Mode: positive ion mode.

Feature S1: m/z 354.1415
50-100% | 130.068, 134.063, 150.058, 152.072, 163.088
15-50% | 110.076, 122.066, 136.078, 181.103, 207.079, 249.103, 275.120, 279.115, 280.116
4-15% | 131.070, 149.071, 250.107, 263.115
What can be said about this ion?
Ion C19H20N3O4+, likely [M+H]+ of C19H19N3O4; structure open. Retention time: 3.3 min.

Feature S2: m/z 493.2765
50-100% | 265.085, 493.282 [C28H37N4O4+ precursor]
15-50% | 155.121, 187.145 [C9H19N2O2+], 229.202 [C11H25N4O+], 251.069, 253.079, 266.094 [C15H12N3O2+], 464.247
4-15% | 112.116, 119.056, 175.121, 213.083, 214.191 [C11H24N3O+], 229.162 [C16H21O+], 322.141, 357.116, 450.242 [C26H32N3O4+ loss of C2H5N]
Identity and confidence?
[M+H]+ of C28H36N4O4; a weak lead is O=C1C2c3cc(ccc3OC2c2ccc(O)cc2)C2CC(O)=NCCCN1CCCCNCCCN2 or something close to it. This scan alone may not settle the call. (p = 0.50). Retention time: 3.3 min.
Candidates for C28H36N4O4 [M+H]+, with the chance of each: O=C1C2c3cc(ccc3OC2c2ccc(O)cc2)C2CC(O)=NCCCN1CCCCNCCCN2, p=28% | O=C1CC2NCCCNCCCCN(CCCN1)C(=O)C=Cc1ccc(O)c(c1)Oc1ccc2cc1, p=10% | O=C1CC2NCCCNCCCCN(CCCN1)C(=O)C1c3c(cccc32)OC1c1ccc(O)cc1, p=9% | O=C1CC2NCCCCNCCCN(CCCN1)C(=O)C1c3cc2ccc3OC1c1ccc(O)cc1, p=5% | none of these, p=48%

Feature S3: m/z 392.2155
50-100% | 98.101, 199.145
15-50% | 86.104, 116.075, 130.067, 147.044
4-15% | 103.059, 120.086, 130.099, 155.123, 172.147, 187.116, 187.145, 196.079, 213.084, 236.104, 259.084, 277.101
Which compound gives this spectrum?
Tentative composition C20H30N3O5+. This spectrum alone may not be enough to confirm it. Some main peaks are unassigned, so the spectrum may be mixed. Retention time: 3.4 min.

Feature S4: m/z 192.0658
50-100% | 128.053 [C6H10NS+ loss of CH2O2 + H2O], 146.063
15-50% | 129.050
4-15% | 91.059 [C4H11S+], 104.054 [C4H10NS+ loss of C3H4O3], 117.063, 118.070 [C5H12NS+ loss of C2H2O3], 132.046, 147.066
Which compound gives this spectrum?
[M+H]+ of C7H13NO3S; best candidate, uncertain: N-acetyl-dl-methionine, CSCCC(NC(C)=O)C(=O)O. Likely class: Carboxylic acids and derivatives. (p = 0.51). Retention time: 3.2 min.
Candidates for C7H13NO3S [M+H]+, with the chance of each: N-acetyl-dl-methionine, CSCCC(NC(C)=O)C(=O)O, p=51% | CC(=O)CNC(CCS)C(=O)O, p=5% | none of these, p=44%

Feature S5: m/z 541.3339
50-100% | 541.337 [C30H45N4O5+ precursor]
15-50% | 136.081, 187.145 [C9H19N2O2+], 236.112, 279.172 [C15H23N2O3+], 293.149 [C15H21N2O4+], 313.174, 323.158, 349.195, 373.122, 377.251 [C26H33O2+], 458.229, 459.233, 539.331
4-15% | 213.125 [C10H17N2O3+], 281.147, 299.084, 480.475
Identity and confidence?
Tentative composition C30H45N4O5+. This scan alone may not settle the call. (p = 0.73). Retention time: 3.4 min.

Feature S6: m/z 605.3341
50-100% | 206.117, 229.155 [C11H21N2O3+], 279.134 [C14H19N2O4+], 293.150 [C15H21N2O4+], 295.164, 313.176 [C15H25N2O5+], 323.159 [C11H23N4O7+], 331.184, 341.170
15-50% | 116.075, 215.141 [C10H19N2O3+], 218.103 [C9H16NO5+], 236.114 [C9H18NO6+], 265.155 [C14H21N2O3+], 297.143 [C9H21N4O7+], 436.240, 520.280 [C24H42NO11+ loss of C3H7N3], 550.289
Annotation?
Ion C27H49N4O11+, likely [M+H]+ of C27H48N4O11; structure open. This scan alone may not settle the call. (p = 0.85). Retention time: 3.4 min.

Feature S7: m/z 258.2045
50-100% | 222.185 [C14H24NO+ loss of 2 H2O], 240.196 [C14H26NO2+ loss of H2O]
15-50% | 241.200, 258.204
4-15% | 95.090, 119.089, 194.192 [C13H24N+ loss of CH2O2 + H2O], 223.188, 252.947
Best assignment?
Ion C14H28NO3+, likely [M+H]+ of C14H27NO3; structure open. (p = 0.90). Retention time: 3.3 min.
Candidates for C14H27NO3 [M+H]+, with the chance of each: CC1NC(CCCCCCCC(=O)O)CCC1O, p=12% | none of these, p=88%

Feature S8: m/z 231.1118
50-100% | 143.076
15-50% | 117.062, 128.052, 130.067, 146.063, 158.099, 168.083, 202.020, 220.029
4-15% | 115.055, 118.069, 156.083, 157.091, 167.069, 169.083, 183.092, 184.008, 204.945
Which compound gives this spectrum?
The ion is C13H15N2O2+. This scan alone may not settle the call. Some main peaks are unassigned, so the spectrum may be mixed. Retention time: 3.1 min.

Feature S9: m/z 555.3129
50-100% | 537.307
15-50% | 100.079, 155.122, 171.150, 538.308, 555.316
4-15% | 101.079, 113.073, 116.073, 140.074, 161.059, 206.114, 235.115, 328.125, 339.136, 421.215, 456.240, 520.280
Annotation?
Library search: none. Formula: undetermined. Precursor loses H2O to 537.307, H2O + NH3 to 520.280. Retention time: 3.1 min.

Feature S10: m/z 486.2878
50-100% | 215.139 [C10H19N2O3+]
15-50% | 157.099 [C7H13N2O2+], 185.095, 185.129 [C9H17N2O2+]
4-15% | 86.102, 110.075, 130.068, 136.061 [C4H10NO4+], 140.079, 147.116, 157.138, 166.052 [C8H8NO3+], 167.088 [C13H11+], 167.119 [C9H15N2O+], 203.105 [C8H15N2O4+], 216.146 [C8H18N5O2+], 255.129, 302.170 [C8H24N5O7+]
Annotation?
Ion C22H40N5O7+, likely [M+H]+ of C22H39N5O7; structure open. Likely class: Polypeptides. This scan alone may not settle the call. (p = 0.91). Retention time: 3.1 min.
Candidates for C22H39N5O7 [M+H]+, with the chance of each: CC(C)CC(N)C(=O)NC(C)C(=O)NC(CO)C(=O)N1CCCC1C(=O)NC(C(=O)O)C(C)C (in silico), p=8% | CC(C)CC(NC(=O)C(C)N)C(=O)NC(CO)C(=O)N1CCCC1C(=O)NC(C(=O)O)C(C)C (in silico), p=3% | none of these, p=89%

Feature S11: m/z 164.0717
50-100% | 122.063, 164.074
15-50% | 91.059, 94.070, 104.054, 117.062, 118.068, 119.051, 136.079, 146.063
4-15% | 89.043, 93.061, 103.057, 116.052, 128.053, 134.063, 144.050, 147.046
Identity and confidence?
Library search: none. Formula: undetermined. Precursor loses H2O to 146.063, CO to 136.079, C2H2O to 122.063, CH2O2 to 118.068. Retention time: 3.3 min.

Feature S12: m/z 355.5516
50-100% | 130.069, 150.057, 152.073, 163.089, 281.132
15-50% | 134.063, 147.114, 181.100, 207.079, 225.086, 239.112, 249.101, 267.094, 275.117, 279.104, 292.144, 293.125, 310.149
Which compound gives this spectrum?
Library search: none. Formula: undetermined. Retention time: 3.3 min.

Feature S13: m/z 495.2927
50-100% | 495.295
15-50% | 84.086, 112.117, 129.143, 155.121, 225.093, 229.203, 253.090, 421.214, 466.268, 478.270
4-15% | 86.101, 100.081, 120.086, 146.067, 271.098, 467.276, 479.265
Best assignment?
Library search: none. Formula: undetermined. Precursor loses NH3 to 478.270. Retention time: 3.2 min.

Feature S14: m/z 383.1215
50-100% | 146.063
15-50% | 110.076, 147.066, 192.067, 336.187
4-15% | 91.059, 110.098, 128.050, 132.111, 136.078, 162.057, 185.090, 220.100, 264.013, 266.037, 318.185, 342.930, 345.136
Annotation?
Tentative composition C20H19N2O6+. Another ion of the same compound would help confirm this. Some main peaks are unassigned, so the spectrum may be mixed. Retention time: 3.2 min.

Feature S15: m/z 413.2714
50-100% | 183.151 [C10H19N2O+]
15-50% | 211.146 [C11H19N2O2+]
4-15% | 84.087, 86.101, 99.050, 110.078, 112.091, 116.070 [C5H10NO2+], 130.062 [C4H8N3O2+], 136.080, 140.086, 145.106, 153.105, 183.110 [C4H15N4O4+], 184.154, 199.187, 211.115 [C15H15O+], 267.049
What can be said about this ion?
Tentative composition C20H37N4O5+. (p = 0.56). Retention time: 3.4 min.

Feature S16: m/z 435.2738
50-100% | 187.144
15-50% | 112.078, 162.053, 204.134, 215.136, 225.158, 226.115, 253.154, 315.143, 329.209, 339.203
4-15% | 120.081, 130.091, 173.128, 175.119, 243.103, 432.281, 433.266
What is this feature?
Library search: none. Formula: undetermined. Small ions: 120.081 C8H10N+. Retention time: 3.5 min.

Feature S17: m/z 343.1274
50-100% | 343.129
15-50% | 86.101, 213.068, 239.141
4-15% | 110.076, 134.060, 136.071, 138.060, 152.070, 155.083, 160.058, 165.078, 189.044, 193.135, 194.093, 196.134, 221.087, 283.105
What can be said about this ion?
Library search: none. Formula: undetermined. Retention time: 3.1 min.

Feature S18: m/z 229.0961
50-100% | 183.092 [C12H11N2+ loss of CH2O2]
15-50% | 115.059, 143.073, 184.097
4-15% | 116.061, 118.068, 128.062, 130.066 [C9H8N+ loss of C4H5NO2], 142.067, 154.068, 156.082 [C11H10N+ loss of C2H3NO2], 158.100, 167.076, 168.067, 182.084
What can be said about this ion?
Ion C13H13N2O2+, likely [M+H]+ of C13H12N2O2; structure open. (p = 0.90). Retention time: 3.1 min.
Candidates for C13H12N2O2 [M+H]+, with the chance of each: CC1=NC(C(=O)O)Cc2c1[nH]c1ccccc21, p=15% | 2-(4,9-dihydro-3H-pyrido[3,4-b]indol-1-yl)acetic acid, O=C(O)CC1=NCCc2c1[nH]c1ccccc21, p=3% | none of these, p=82%

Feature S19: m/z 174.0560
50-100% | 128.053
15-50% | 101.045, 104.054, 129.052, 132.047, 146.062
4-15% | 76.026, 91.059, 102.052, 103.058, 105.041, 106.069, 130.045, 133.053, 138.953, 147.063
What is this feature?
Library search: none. Formula: undetermined. Precursor loses C2H2O to 132.047, CH2O2 to 128.053. Retention time: 3.2 min.

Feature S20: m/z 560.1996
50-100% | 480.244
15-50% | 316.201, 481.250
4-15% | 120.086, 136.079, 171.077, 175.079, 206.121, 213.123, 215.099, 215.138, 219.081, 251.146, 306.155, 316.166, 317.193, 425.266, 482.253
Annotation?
Tentative composition C25H35N3NaO8S+. Another ion of the same compound would help confirm this. Retention time: 3.3 min.

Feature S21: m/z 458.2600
50-100% | 206.118 [C12H16NO2+]
15-50% | 86.102, 120.084, 136.080, 137.064, 207.117 [C16H15+], 222.116, 245.040
4-15% | 143.121, 162.059, 181.101, 197.128 [C10H17N2O2+], 201.071 [C16H9+], 221.123, 265.087, 304.120 [C16H18NO5+], 351.084, 458.264 [C25H36N3O5+ precursor]
Best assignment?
Ion C25H36N3O5+, likely [M+H]+ of C25H35N3O5; structure open. Likely class: Phenols. This scan alone may not settle the call. (p = 0.88). Retention time: 3.3 min.

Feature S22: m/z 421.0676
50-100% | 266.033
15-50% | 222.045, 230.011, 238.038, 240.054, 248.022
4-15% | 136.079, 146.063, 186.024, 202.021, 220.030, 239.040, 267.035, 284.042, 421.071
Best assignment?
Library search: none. Formula candidates: C18H17N2O8S+, score 0.22. Retention time: 3.2 min.

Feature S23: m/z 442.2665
50-100% | 206.118 [C12H16NO2+]
15-50% | 107.053, 205.134 [C12H17N2O+]
4-15% | 149.061 [C9H9O2+], 207.120, 220.132 [C8H18N3O4+], 276.205, 277.190, 442.267
Annotation?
Ion C25H36N3O4+, likely [M+H]+ of C25H35N3O4; structure open. Likely class: Phenols. (p = 0.87). Retention time: 3.4 min.
Candidates for C25H35N3O4 [M+H]+, with the chance of each: NCCCCN(CCCNC(=O)CCc1ccc(O)cc1)C(=O)CCc1ccc(O)cc1 (in silico), p=11% | O=C(CCc1ccc(O)cc1)NCCCCNCCCNC(=O)CCc1ccc(O)cc1 (in silico), p=5% | none of these, p=84%

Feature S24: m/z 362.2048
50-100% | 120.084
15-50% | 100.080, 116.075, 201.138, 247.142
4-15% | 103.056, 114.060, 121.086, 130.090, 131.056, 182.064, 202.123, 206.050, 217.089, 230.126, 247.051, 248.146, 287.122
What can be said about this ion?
Ion C19H28N3O4+, likely [M+H]+ of C19H27N3O4; structure open. Some main peaks are unassigned, so the spectrum may be mixed. Retention time: 3.3 min.

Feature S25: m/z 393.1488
50-100% | 216.089, 240.088
15-50% | 230.104, 300.111 [C14H14N5O3+ loss of C2H7NO3]
4-15% | 84.086, 120.084, 136.077 [C8H10NO+], 162.061, 183.157, 187.109 [C8H15N2O3+], 217.082, 218.102 [C9H16NO5+], 226.067, 241.087, 246.098, 268.079, 279.137, 301.112
Best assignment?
Ion C16H21N6O6+, likely [M+H]+ of C16H20N6O6; structure open. (p = 0.76). Retention time: 3.1 min.
Candidates for C16H20N6O6 [M+H]+, with the chance of each: COC(=O)NC(C(=O)OC)C(O)Cc1c(C)nc2n(C)c3nc[nH]c3c(=O)n12, p=44% | none of these, p=56%

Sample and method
Sample origin: Mus musculus
Instrument: maXis 4G
Study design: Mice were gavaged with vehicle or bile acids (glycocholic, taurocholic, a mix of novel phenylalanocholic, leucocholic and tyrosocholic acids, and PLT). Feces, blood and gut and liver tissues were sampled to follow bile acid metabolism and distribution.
Time: time point 2
Treatment: taurocholic acid gavage
Material: feces
Extract: methanol-water (7:3)
Study: Bile acids gavage experiment
